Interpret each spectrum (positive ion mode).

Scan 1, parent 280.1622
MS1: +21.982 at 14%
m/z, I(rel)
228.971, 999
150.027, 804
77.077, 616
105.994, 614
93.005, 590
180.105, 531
Best ion formula, uncertain: C16H23O4+. The selected precursor is its M+1 isotope peak. Retention 1646 s. Collision energy 23.

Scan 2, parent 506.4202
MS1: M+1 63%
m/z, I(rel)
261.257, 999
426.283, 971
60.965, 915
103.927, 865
Best ion formula, uncertain: C31H56NO4+. Some main peaks are unassigned, so the spectrum may be mixed. Retention 1659 s. Collision energy 23.

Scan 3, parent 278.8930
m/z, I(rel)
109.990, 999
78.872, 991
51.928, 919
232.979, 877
Likely inorganic or metal-containing ion. The spectrum may be mixed. Retention 1524 s. Collision energy 23.

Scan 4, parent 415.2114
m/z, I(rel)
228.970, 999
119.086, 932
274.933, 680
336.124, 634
Best ion formula, uncertain: C24H31O6+. The spectrum may be mixed. Retention 1577 s. Collision energy 23.

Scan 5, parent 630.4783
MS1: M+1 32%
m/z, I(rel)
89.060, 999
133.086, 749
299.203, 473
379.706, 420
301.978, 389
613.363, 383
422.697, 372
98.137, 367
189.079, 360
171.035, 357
C31H68NO11+; most likely C31H64O11 as [M+NH4]+. No structure assigned. Retention 1646 s. Collision energy 23.

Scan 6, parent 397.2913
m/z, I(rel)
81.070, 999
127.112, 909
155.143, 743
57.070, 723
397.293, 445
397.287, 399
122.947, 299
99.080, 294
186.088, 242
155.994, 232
Not annotated. The spectrum may be mixed. Retention 1643 s. Collision energy 23.

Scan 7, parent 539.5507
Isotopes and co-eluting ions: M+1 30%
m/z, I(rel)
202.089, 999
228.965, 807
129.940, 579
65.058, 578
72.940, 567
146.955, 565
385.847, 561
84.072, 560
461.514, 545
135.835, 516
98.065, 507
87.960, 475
Likely inorganic or metal-containing ion. Retention 1621 s. Collision energy 23.

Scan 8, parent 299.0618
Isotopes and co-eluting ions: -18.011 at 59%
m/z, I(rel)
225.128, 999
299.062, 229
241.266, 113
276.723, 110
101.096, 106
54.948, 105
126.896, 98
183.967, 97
Best ion formula, uncertain: C20H12OP+. May be an in-source fragment. Retention 1590 s. Collision energy 23.

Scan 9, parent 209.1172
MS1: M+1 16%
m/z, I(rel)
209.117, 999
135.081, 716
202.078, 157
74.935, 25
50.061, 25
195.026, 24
Best ion formula, uncertain: C12H17O3+. Retention 1488 s. Collision energy 23.
Peak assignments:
209.117 C12H17O3+ (precursor)
135.081 C9H11O+ loss of C3H6O2

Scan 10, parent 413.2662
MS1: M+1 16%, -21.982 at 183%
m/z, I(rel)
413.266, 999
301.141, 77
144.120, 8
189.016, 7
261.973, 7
[M+Na]+ of C24H38O4; probably Diisooctyl phthalate, CC(C)CCCCCOC(=O)c1ccccc1C(=O)OCCCCCC(C)C or a near isomer. Likely class: Benzene and substituted derivatives. Retention 1622 s. Collision energy 23.
Chance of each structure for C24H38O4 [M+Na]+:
0.30 Dioctyl Phthalate, CCCCCCCCOC(=O)c1ccccc1C(=O)OCCCCCCCC
0.26 Diisooctyl phthalate, CC(C)CCCCCOC(=O)c1ccccc1C(=O)OCCCCCC(C)C
0.04 CCCCCCC(C)OC(=O)c1ccccc1C(=O)OC(C)CCCCCC
0.40 other
Peak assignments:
413.266 C24H38NaO4+ (precursor)
301.141 C16H22NaO4+
189.016 C8H6NaO4+

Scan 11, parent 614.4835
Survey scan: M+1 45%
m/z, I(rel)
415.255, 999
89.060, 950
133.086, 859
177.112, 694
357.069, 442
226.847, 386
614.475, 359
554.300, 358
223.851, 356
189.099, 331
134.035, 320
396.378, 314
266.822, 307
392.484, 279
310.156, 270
Best ion formula, uncertain: C31H68NO10+. Retention 1596 s. Collision energy 23.
Peak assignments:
415.255 C18H39O10+
177.112 C8H17O4+
133.086 C6H13O3+
89.060 C4H9O2+

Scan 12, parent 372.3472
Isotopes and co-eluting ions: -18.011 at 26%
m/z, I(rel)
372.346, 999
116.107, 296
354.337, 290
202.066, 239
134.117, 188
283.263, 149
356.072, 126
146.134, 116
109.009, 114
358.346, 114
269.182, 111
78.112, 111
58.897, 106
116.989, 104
Best ion formula, uncertain: C22H46NO3+. Retention 1623 s. Collision energy 23.

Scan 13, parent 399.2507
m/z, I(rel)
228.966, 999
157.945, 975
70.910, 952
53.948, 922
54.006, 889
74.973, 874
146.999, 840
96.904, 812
Best ion formula, uncertain: C18H40O7P+. The spectrum may be mixed. Retention 1544 s. Collision energy 23.

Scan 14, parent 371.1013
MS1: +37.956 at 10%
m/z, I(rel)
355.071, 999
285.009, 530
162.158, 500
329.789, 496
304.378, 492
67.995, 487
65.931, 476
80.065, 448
Likely siloxane background ion. A better scan would help confirm this. Retention 1494 s. Collision energy 23.

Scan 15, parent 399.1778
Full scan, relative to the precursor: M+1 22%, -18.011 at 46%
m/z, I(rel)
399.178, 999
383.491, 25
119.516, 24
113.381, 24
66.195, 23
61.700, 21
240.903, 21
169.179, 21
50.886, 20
Best ion formula, uncertain: C21H28NaO6+. This ion alone may not settle the call. Retention 1511 s. Collision energy 23.

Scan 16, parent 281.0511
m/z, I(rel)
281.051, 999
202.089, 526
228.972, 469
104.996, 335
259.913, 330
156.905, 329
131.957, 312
Likely inorganic or metal-containing ion. Retention 1544 s. Collision energy 23.

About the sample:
Organism or sample type: Homo sapiens
MS platform: Thermo Orbitrap Exploris 240
Study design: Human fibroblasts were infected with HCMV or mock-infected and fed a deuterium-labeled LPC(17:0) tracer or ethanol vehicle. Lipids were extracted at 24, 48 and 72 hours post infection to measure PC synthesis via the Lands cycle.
Strain: HFF-hTERT fibroblasts
Treatment: mock infection
Time: 72 hours post infection
Material: cultured fibroblast cells
Sample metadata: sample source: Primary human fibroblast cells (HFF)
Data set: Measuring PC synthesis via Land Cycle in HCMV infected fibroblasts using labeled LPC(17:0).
